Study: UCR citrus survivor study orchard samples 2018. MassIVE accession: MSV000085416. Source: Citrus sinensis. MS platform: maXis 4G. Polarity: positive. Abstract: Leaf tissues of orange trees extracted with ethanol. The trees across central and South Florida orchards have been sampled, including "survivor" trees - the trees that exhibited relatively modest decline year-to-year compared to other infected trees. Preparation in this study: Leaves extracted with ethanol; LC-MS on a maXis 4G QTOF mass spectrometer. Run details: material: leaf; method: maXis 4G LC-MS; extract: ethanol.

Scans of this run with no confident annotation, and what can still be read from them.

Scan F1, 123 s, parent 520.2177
5–25 %: [121.064 [C8H9O+] 223.096 [C12H15O4+] 152.107 [C9H14NO+] 265.082 243.103 [C18H13N+•] 295.184 209.152 223.060 [C11H11O5+] 260.101 225.149 [C13H21O3+] 177.054 [C10H9O3+] 517.220 369.118 [C17H21O9+] 207.132]
> 25 %: [207.065 [C11H11O4+] 259.097 520.219 [precursor] 175.039 [C10H7O3+]]
Ion C26H34NO10+, likely [M+H]+ of C26H33NO10; structure open. A better scan would help confirm this.
Candidates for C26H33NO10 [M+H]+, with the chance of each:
CNCCc1ccc(OC2OC(COC(=O)C=Cc3cc(OC)c(O)c(OC)c3)C(O)C(O)C2O)cc1 (in silico): 0.17
other: 0.83

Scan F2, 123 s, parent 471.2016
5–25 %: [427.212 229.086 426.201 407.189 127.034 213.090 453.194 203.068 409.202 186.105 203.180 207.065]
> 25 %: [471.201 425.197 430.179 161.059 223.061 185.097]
The ion is C26H31O8+.

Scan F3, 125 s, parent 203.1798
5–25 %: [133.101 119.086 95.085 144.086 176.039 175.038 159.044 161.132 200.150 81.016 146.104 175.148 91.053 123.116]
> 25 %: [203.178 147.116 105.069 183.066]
Mass differences fit C2H4 to 175.148, C3H6 to 161.132, C4H8 to 147.116. Small ions: 161.132 C12H17+, 147.116 C11H15+, 133.101 C10H13+, 119.086 C9H11+, 95.085 C7H11+, 91.053 C7H7+. Often a marker: 91.053 (benzyl or tropylium); isomers are possible.
